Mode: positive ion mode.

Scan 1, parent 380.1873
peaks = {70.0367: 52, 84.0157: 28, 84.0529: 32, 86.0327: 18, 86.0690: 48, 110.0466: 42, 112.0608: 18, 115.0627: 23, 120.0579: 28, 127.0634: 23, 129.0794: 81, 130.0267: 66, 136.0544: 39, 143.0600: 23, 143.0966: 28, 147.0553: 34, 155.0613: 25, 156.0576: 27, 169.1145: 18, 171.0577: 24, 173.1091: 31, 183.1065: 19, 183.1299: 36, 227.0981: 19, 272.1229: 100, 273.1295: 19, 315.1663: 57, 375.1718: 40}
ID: Fragments with one fitting formula: 143.0600 C9H7N2+. RT 2.5 min.

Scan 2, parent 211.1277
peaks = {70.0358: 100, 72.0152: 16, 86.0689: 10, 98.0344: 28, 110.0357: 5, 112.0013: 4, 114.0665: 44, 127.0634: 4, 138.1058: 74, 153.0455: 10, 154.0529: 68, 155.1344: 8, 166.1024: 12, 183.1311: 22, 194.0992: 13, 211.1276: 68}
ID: Fragments with one fitting formula: 114.0665 C4H8N3O+, 98.0344 C3H4N3O+. RT 2.7 min.

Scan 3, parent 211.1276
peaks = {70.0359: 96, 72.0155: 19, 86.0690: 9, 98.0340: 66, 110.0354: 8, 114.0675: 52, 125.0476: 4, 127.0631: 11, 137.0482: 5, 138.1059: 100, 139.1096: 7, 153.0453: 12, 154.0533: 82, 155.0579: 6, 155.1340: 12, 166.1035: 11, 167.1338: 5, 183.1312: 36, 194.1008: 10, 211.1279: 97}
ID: Losses from the precursor: NH3 to 194.1008, CO to 183.1312. RT 2.7 min.

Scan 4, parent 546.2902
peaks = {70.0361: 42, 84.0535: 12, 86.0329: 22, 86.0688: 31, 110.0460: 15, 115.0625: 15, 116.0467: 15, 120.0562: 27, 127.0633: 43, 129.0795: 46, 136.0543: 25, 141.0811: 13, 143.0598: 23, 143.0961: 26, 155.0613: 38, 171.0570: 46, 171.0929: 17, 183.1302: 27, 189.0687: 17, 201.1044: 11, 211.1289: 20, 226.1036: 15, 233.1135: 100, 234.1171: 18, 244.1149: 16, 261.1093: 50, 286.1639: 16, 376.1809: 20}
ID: Fragments with one fitting formula: 143.0598 C9H7N2+. RT 2.7 min.

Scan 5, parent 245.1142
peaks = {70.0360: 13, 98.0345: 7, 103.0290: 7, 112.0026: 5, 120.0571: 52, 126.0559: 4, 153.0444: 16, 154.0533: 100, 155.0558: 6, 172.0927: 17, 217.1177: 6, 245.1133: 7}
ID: Fragments with one fitting formula: 112.0026 C4H2NO3+, 98.0345 C3H4N3O+. RT 2.8 min.

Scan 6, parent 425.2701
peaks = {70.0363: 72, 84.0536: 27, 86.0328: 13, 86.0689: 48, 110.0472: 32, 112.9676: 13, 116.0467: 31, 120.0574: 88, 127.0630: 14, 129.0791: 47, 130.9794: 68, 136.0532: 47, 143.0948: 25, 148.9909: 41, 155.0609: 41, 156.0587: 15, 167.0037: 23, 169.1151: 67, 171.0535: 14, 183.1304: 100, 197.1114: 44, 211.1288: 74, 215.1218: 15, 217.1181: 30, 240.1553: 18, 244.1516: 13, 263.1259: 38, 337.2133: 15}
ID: Fragments with one fitting formula: 155.0609 C10H7N2+. RT 2.9 min.

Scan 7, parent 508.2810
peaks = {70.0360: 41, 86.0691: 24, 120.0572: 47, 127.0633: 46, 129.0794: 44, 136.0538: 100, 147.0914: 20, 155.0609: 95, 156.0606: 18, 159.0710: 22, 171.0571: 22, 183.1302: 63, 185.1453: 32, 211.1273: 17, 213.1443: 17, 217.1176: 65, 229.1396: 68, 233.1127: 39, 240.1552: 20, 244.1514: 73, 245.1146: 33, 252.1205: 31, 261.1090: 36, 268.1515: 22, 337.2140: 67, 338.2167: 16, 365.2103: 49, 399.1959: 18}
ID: Fragments with one fitting formula: 147.0914 C9H11N2+. RT 3.1 min.

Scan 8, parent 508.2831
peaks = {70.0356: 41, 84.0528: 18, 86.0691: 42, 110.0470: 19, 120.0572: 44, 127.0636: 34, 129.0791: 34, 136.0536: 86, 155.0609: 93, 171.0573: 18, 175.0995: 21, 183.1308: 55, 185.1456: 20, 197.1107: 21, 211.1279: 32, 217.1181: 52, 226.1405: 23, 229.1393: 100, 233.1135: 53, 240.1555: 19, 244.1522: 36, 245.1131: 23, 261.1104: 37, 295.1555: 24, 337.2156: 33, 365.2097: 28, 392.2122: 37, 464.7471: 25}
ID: Fragments with one fitting formula: 155.0609 C10H7N2+. RT 3.1 min.

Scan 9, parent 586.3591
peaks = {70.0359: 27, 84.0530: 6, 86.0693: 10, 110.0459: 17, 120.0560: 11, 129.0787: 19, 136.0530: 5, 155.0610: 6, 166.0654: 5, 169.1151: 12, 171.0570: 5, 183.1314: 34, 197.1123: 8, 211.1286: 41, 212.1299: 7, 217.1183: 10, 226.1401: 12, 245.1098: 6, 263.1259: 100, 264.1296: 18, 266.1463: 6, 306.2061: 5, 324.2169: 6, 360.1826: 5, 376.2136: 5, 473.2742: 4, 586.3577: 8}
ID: Fragments with one fitting formula: 166.0654 C12H8N+, 120.0560 C6H6N3+. RT 3.5 min.

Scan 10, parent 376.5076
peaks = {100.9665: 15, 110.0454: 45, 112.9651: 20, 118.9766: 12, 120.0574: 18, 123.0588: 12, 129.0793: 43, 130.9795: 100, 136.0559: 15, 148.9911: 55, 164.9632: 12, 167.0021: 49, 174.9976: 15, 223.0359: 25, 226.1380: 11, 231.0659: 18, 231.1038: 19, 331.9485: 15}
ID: Likely inorganic or metal-containing ion. A better scan would help confirm this. Confidence 0.78. RT 3.8 min.

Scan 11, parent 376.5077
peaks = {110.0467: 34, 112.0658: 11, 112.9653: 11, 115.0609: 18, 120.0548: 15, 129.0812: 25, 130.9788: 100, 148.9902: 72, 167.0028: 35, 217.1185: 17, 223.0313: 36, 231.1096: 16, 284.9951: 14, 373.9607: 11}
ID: Likely inorganic or metal-containing ion. A better scan would help confirm this. Confidence 0.78. RT 3.8 min.

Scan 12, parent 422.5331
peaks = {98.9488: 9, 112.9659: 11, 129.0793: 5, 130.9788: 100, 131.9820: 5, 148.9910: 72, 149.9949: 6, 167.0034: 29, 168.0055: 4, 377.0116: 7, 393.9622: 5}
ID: Likely inorganic or metal-containing ion. Confidence 0.80. RT 3.9 min.

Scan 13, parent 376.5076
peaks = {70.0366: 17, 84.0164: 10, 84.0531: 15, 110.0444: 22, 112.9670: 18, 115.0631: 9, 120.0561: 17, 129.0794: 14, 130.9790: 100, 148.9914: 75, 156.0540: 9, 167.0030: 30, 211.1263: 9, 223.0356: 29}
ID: Likely inorganic or metal-containing ion. A better scan would help confirm this. Confidence 0.78. RT 3.9 min.

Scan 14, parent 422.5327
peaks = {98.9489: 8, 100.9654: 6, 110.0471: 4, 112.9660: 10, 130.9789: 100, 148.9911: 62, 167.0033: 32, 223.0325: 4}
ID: Likely inorganic or metal-containing ion. Confidence 0.80. RT 3.9 min.

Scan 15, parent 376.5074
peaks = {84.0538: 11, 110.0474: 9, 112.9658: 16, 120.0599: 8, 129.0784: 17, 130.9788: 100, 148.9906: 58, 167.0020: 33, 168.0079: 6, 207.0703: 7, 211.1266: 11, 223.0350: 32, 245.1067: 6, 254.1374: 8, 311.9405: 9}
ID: Likely inorganic or metal-containing ion. A better scan would help confirm this. Confidence 0.78. RT 3.9 min.

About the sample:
Organism or sample type: Roseomonas sp.
Mass spectrometer: impact HD
Sample: material: culture extract of skin isolate; setting: human skin isolate; medium: TSB; extract: SPE HLB, 100% MeOH elution
Data set: Human Skin Microbiome Isolates
